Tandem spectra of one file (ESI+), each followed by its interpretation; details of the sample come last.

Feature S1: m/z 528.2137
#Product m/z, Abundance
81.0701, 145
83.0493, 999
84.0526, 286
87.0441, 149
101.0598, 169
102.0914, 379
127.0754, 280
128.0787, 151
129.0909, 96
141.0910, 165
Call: Low-mass fragments fit 141.0910 C8H13O2+, 129.0909 C7H13O2+, 127.0754 C7H11O2+, 102.0914 C5H12NO+, 101.0598 C5H9O2+, 87.0441 C4H7O2+, 83.0493 C5H7O+, 81.0701 C6H9+. RT 4.9 min.

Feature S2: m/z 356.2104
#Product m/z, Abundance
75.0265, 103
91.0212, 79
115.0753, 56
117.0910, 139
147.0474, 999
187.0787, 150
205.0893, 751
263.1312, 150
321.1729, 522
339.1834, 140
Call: C15H34NO6S+; most likely C15H30O6S as [M+NH4]+. No structure assigned. RT 5.4 min.
Assigned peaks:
- 75.0265: C3H7S+
- 91.0212: C3H7OS+
- 115.0753: C6H11O2+
- 117.0910: C6H13O2+
- 147.0474: C6H11O2S+
- 187.0787: C9H15O2S+ (C6H19NO4 lost)
- 263.1312: C12H23O4S+ (C3H11NO2 lost)
- 321.1729: C15H29O5S+ (H2O + NH3 lost)
- 339.1834: C15H31O6S+ (NH3 lost)

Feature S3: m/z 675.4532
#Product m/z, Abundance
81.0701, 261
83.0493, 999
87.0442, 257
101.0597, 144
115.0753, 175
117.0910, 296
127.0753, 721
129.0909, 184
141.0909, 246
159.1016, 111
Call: Low-mass fragments fit 159.1016 C8H15O3+, 141.0909 C8H13O2+, 129.0909 C7H13O2+, 127.0753 C7H11O2+, 117.0910 C6H13O2+, 115.0753 C6H11O2+, 101.0597 C5H9O2+, 87.0442 C4H7O2+, 83.0493 C5H7O+, 81.0701 C6H9+. Formula candidates: C32H67O14+ 0.36; C43H64O4P+ 0.11. RT 7.0 min.

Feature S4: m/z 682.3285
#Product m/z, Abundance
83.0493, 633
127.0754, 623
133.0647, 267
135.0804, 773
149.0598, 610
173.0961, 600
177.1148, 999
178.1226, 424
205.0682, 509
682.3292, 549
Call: Low-mass fragments fit 135.0804 C9H11O+, 127.0754 C7H11O2+, 83.0493 C5H7O+. RT 4.8 min.

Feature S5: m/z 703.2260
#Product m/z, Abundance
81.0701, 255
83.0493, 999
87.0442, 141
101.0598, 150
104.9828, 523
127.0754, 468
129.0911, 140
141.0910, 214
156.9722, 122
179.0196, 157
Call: Low-mass fragments fit 141.0910 C8H13O2+, 129.0911 C7H13O2+, 127.0754 C7H11O2+, 101.0598 C5H9O2+, 87.0442 C4H7O2+, 83.0493 C5H7O+, 81.0701 C6H9+. Formula candidates: C36H39N4O7S2+ 0.12. RT 6.2 min.

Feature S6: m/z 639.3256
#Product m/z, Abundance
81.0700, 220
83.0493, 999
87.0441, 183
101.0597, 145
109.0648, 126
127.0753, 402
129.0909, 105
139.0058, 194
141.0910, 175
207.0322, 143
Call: Low-mass fragments fit 141.0910 C8H13O2+, 129.0909 C7H13O2+, 127.0753 C7H11O2+, 109.0648 C7H9O+, 101.0597 C5H9O2+, 87.0441 C4H7O2+, 83.0493 C5H7O+, 81.0700 C6H9+. RT 4.7 min.

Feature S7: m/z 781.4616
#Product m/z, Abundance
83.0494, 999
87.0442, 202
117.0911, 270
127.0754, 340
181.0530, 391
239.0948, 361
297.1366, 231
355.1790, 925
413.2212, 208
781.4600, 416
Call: Low-mass fragments fit 127.0754 C7H11O2+, 117.0911 C6H13O2+, 87.0442 C4H7O2+, 83.0494 C5H7O+. RT 6.2 min.

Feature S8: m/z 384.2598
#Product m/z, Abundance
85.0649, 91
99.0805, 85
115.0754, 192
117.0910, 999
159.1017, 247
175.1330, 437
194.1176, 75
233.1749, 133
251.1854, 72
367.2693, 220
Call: C17H38NO8+; most likely C17H34O8 as [M+NH4]+. No structure assigned. This scan alone may not settle the call. RT 6.2 min.
Assigned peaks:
- 85.0649: C5H9O+
- 99.0805: C6H11O+
- 115.0754: C6H11O2+
- 117.0910: C6H13O2+
- 159.1017: C8H15O3+
- 175.1330: C9H19O3+
- 194.1176: C11H16NO2+ (C6H22O6 lost)
- 233.1749: C12H25O4+ (C5H13NO4 lost)
- 251.1854: C12H27O5+ (C5H11NO3 lost)

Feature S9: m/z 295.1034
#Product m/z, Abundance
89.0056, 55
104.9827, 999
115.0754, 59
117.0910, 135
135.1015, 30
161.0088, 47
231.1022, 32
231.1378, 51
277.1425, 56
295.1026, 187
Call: Low-mass fragments fit 117.0910 C6H13O2+, 115.0754 C6H11O2+. RT 5.6 min.

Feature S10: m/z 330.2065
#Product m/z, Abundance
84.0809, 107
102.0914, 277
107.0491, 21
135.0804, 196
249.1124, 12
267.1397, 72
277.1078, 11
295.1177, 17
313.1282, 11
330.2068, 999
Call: Tentatively CN(C)CC(O)COc1ccc(C(C)(C)c2ccc(O)cc2)cc1 or a related isomer (C20H27NO3, [M+H]+). Likely class: Benzene and substituted derivatives. RT 4.9 min.
Assigned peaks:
- 84.0809: C5H10N+
- 102.0914: C5H12NO+
- 107.0491: C7H7O+
- 135.0804: C9H11O+ (C11H17NO2 lost)
- 330.2068: precursor
Structure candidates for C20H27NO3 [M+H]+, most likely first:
- CN(C)CC(O)COc1ccc(C(C)(C)c2ccc(O)cc2)cc1 0.19
- CCNCC(O)COc1ccc(C(C)(C)c2ccc(O)cc2)cc1 (in silico) 0.07
- none of these 0.74

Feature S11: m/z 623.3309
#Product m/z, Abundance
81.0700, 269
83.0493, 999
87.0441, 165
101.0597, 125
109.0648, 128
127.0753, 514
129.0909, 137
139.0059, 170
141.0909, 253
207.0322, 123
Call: Low-mass fragments fit 141.0909 C8H13O2+, 129.0909 C7H13O2+, 127.0753 C7H11O2+, 109.0648 C7H9O+, 101.0597 C5H9O2+, 87.0441 C4H7O2+, 83.0493 C5H7O+, 81.0700 C6H9+. RT 5.2 min.

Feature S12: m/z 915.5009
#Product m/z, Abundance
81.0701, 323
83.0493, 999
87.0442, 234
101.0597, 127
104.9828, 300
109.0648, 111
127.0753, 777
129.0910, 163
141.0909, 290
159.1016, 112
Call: Low-mass fragments fit 159.1016 C8H15O3+, 141.0909 C8H13O2+, 129.0910 C7H13O2+, 127.0753 C7H11O2+, 109.0648 C7H9O+, 101.0597 C5H9O2+, 87.0442 C4H7O2+, 83.0493 C5H7O+, 81.0701 C6H9+. RT 7.3 min.

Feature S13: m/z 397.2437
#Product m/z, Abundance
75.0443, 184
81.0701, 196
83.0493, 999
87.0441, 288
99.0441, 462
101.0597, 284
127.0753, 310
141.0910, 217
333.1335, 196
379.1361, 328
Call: C18H37O9+; most likely C18H36O9 as [M+H]+. No structure assigned. RT 5.1 min.
Assigned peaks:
- 75.0443: C3H7O2+
- 81.0701: C6H9+
- 83.0493: C5H7O+
- 87.0441: C4H7O2+
- 99.0441: C5H7O2+
- 101.0597: C5H9O2+
- 127.0753: C7H11O2+
- 141.0910: C8H13O2+

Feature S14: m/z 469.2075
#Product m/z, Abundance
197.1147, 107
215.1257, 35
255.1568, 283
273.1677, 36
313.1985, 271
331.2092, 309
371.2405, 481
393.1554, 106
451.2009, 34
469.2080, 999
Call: C18H38NaO10S+; most likely C18H38O10S as [M+Na]+. No structure assigned. Another ion of the same compound would help confirm this. RT 4.7 min.
Assigned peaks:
- 197.1147: C9H18NaO3+
- 215.1257: C9H20NaO4+
- 255.1568: C12H24NaO4+
- 273.1677: C12H26NaO5+ (C6H12O5S lost)
- 313.1985: C15H30NaO5+ (C3H8O5S lost)
- 331.2092: C15H32NaO6+ (C3H6O4S lost)
- 371.2405: C18H36NaO6+ (H2O4S lost)
- 393.1554: C15H30NaO8S+ (C3H8O2 lost)
- 469.2080: precursor

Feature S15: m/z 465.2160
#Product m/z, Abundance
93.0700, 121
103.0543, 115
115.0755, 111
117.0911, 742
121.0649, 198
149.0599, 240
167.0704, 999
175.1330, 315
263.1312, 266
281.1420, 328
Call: Low-mass fragments fit 121.0649 C8H9O+, 117.0911 C6H13O2+, 115.0755 C6H11O2+, 103.0543 C8H7+, 93.0700 C7H9+. Formula candidates: C21H37O9S+ 0.28. RT 4.4 min.

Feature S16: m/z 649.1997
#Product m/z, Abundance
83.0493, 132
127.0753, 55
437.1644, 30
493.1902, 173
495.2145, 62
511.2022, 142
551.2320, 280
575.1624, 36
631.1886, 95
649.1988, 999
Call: Precursor loses H2O to 631.1886. Low-mass fragments fit 127.0753 C7H11O2+, 83.0493 C5H7O+. RT 5.1 min.

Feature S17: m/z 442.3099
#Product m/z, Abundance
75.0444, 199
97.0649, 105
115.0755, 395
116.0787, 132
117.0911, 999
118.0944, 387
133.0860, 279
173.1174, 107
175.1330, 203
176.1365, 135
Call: Low-mass fragments fit 173.1174 C9H17O3+, 133.0860 C6H13O3+, 117.0911 C6H13O2+, 115.0755 C6H11O2+, 97.0649 C6H9O+, 75.0444 C3H7O2+. Commonly read as 133.0860 (polyethylene glycol unit), though other structures fit. RT 6.0 min.

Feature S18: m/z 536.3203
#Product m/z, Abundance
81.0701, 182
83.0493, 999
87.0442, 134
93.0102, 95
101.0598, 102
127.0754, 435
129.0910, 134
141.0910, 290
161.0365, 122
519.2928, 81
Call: Low-mass fragments fit 141.0910 C8H13O2+, 129.0910 C7H13O2+, 127.0754 C7H11O2+, 101.0598 C5H9O2+, 87.0442 C4H7O2+, 83.0493 C5H7O+, 81.0701 C6H9+. Formula candidates: C27H47NNaO8+ 0.37. RT 6.8 min.

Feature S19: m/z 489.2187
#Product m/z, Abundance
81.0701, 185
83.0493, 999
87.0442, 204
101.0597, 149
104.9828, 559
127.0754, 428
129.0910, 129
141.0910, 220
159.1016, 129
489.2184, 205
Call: Formula candidates: C20H41O9S2+ 0.76. The first would be C20H40O9S2 as [M+H]+. If C20H41O9S2+: fragments: 159.1016 C8H15O3+, 141.0910 C8H13O2+, 129.0910 C7H13O2+, 127.0754 C7H11O2+, 101.0597 C5H9O2+, 87.0442 C4H7O2+, 83.0493 C5H7O+, 81.0701 C6H9+. RT 5.8 min.

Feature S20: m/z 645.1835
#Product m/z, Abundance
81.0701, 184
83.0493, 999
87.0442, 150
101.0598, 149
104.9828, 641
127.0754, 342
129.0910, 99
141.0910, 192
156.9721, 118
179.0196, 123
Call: Low-mass fragments fit 141.0910 C8H13O2+, 129.0910 C7H13O2+, 127.0754 C7H11O2+, 101.0598 C5H9O2+, 87.0442 C4H7O2+, 83.0493 C5H7O+, 81.0701 C6H9+. RT 5.8 min.

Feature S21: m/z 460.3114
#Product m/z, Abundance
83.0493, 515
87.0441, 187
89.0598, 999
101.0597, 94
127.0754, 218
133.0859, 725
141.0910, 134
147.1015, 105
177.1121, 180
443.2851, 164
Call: C20H46NO10+; most likely C20H42O10 as [M+NH4]+. No structure assigned. RT 4.7 min.
Assigned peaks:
- 83.0493: C5H7O+
- 87.0441: C4H7O2+
- 89.0598: C4H9O2+
- 101.0597: C5H9O2+
- 127.0754: C7H11O2+
- 133.0859: C6H13O3+
- 141.0910: C8H13O2+
- 147.1015: C7H15O3+
- 177.1121: C8H17O4+
- 443.2851: C20H43O10+ (NH3 lost)
Structure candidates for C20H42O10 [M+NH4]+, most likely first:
- CC(O)COCC(COCCOCCOCCO)(COCC(C)O)COCC(C)O (in silico) 0.10
- 1,2,3,4,5-pentakis(2-methoxyethoxy)pentane, COCCOCC(OCCOC)C(OCCOC)C(COCCOC)OCCOC 0.04
- none of these 0.86

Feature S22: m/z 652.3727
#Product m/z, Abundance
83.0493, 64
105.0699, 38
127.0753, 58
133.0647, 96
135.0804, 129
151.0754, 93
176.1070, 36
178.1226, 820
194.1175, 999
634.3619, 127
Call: Precursor loses H2O to 634.3619. Low-mass fragments fit 135.0804 C9H11O+, 127.0753 C7H11O2+, 83.0493 C5H7O+. Formula candidates: C31H58NO11S+ 0.24; C38H51N3NaO5+ 0.12. RT 5.2 min.

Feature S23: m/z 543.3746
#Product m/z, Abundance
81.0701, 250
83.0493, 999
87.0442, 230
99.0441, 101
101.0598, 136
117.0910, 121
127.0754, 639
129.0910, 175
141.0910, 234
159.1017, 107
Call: Best ion formula, uncertain: C26H55O11+. RT 6.8 min.
Assigned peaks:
- 81.0701: C6H9+
- 83.0493: C5H7O+
- 87.0442: C4H7O2+
- 99.0441: C5H7O2+
- 101.0598: C5H9O2+
- 117.0910: C6H13O2+
- 127.0754: C7H11O2+
- 129.0910: C7H13O2+
- 141.0910: C8H13O2+
- 159.1017: C8H15O3+

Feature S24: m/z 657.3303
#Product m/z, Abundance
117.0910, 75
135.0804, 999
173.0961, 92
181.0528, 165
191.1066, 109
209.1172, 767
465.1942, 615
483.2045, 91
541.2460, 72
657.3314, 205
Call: Formula candidates: C33H53O11S+ 0.70. The first would be C33H52O11S as [M+H]+. If C33H53O11S+: peaks explained: 541.2460 C27H41O9S+, 483.2045 C24H35O8S+, 465.1942 C24H33O7S+, 209.1172 C12H17O3+, 191.1066 C12H15O2+, 181.0528 C6H13O4S+, 173.0961 C12H13O+, 135.0804 C9H11O+, 117.0910 C6H13O2+. RT 7.3 min.

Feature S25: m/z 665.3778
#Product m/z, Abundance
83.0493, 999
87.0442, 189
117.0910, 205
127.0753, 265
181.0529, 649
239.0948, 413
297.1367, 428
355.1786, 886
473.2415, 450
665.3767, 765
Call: Low-mass fragments fit 127.0753 C7H11O2+, 117.0910 C6H13O2+, 87.0442 C4H7O2+, 83.0493 C5H7O+. Formula candidates: C36H54N2NaO8+ 0.36; C29H61O14S+ 0.15. RT 5.3 min.

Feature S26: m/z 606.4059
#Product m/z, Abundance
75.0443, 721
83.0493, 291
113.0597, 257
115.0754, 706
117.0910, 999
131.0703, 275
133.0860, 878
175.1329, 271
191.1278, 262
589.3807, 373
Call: Ion formula C27H60NO13+; adduct and structure open. This scan alone may not settle the call. RT 5.7 min.
Assigned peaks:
- 75.0443: C3H7O2+
- 83.0493: C5H7O+
- 113.0597: C6H9O2+
- 115.0754: C6H11O2+
- 117.0910: C6H13O2+
- 131.0703: C6H11O3+
- 133.0860: C6H13O3+
- 175.1329: C9H19O3+
- 191.1278: C9H19O4+
- 589.3807: C27H57O13+ (NH3 lost)

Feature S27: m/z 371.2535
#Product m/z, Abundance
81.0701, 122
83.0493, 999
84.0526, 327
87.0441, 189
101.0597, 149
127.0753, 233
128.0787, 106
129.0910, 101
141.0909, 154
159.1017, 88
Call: Low-mass fragments fit 159.1017 C8H15O3+, 141.0909 C8H13O2+, 129.0910 C7H13O2+, 127.0753 C7H11O2+, 101.0597 C5H9O2+, 87.0441 C4H7O2+, 83.0493 C5H7O+, 81.0701 C6H9+. RT 4.8 min.

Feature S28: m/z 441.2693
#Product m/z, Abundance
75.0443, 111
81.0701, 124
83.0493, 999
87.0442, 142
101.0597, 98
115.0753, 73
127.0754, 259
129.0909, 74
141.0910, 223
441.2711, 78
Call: C20H41O10+; most likely C20H40O10 as [M+H]+. No structure assigned. RT 4.8 min.
Assigned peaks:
- 75.0443: C3H7O2+
- 81.0701: C6H9+
- 83.0493: C5H7O+
- 87.0442: C4H7O2+
- 101.0597: C5H9O2+
- 115.0753: C6H11O2+
- 127.0754: C7H11O2+
- 129.0909: C7H13O2+
- 141.0910: C8H13O2+
- 441.2711: precursor

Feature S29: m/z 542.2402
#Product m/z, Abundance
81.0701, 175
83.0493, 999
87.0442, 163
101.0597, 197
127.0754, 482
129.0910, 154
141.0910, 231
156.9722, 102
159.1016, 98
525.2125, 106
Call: Precursor loses NH3 to 525.2125. Low-mass fragments fit 159.1016 C8H15O3+, 141.0910 C8H13O2+, 129.0910 C7H13O2+, 127.0754 C7H11O2+, 101.0597 C5H9O2+, 87.0442 C4H7O2+, 83.0493 C5H7O+, 81.0701 C6H9+. Formula candidates: C24H41NNaO9S+ 0.22. RT 5.0 min.

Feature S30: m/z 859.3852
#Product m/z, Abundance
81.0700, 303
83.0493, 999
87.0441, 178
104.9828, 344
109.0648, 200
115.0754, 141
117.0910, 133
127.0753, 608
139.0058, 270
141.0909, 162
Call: Low-mass fragments fit 141.0909 C8H13O2+, 127.0753 C7H11O2+, 117.0910 C6H13O2+, 115.0754 C6H11O2+, 109.0648 C7H9O+, 87.0441 C4H7O2+, 83.0493 C5H7O+, 81.0700 C6H9+. RT 7.2 min.

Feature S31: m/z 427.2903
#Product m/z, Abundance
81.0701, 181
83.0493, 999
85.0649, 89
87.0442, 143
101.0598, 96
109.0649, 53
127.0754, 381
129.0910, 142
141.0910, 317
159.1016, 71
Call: C20H43O9+; most likely C20H42O9 as [M+H]+. No structure assigned. RT 5.2 min.
Assigned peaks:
- 81.0701: C6H9+
- 83.0493: C5H7O+
- 85.0649: C5H9O+
- 87.0442: C4H7O2+
- 101.0598: C5H9O2+
- 109.0649: C7H9O+
- 127.0754: C7H11O2+
- 129.0910: C7H13O2+
- 141.0910: C8H13O2+
- 159.1016: C8H15O3+
Structure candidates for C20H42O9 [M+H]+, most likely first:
- CC(O)COCC(COCC(C)O)(COCC(C)O)COCC(C)OCC(C)O 0.44
- CC(O)COCC(CO)(COCC(C)OCC(C)O)COCC(C)OCC(C)O 0.18
- none of these 0.38

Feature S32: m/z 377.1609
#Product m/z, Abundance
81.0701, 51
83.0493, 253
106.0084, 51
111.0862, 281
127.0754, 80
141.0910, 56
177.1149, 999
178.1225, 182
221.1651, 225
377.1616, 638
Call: Best ion formula, uncertain: C20H25O7+. Possibly formed in the source. Much of the strong signal is not assigned to this ion. RT 4.3 min.

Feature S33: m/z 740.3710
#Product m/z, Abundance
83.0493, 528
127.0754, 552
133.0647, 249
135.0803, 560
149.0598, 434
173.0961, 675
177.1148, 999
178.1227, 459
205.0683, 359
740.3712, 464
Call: Low-mass fragments fit 135.0803 C9H11O+, 127.0754 C7H11O2+, 83.0493 C5H7O+. RT 5.4 min.

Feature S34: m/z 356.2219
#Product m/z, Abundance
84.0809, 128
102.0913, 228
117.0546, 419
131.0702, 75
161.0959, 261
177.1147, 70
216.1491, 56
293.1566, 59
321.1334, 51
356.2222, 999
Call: Best ion formula, uncertain: C22H30NO3+. RT 4.9 min.
Assigned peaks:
- 84.0809: C5H10N+
- 102.0913: C5H12NO+
- 117.0546: C5H9O3+
- 131.0702: C6H11O3+
- 161.0959: C11H13O+ (C11H17NO2 lost)
- 356.2222: precursor

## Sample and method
Source given for the study: environmental samples
MS platform: Q Exactive
Study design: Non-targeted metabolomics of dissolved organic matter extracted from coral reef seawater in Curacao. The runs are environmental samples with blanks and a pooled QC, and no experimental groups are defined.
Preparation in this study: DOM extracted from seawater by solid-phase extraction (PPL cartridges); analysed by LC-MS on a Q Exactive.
Extract: solid-phase extraction (PPL)
Setting: coral reef
Material: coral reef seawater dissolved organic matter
Method: Q Exactive LC-MS
Study: DOM - Curacao Coral Reef
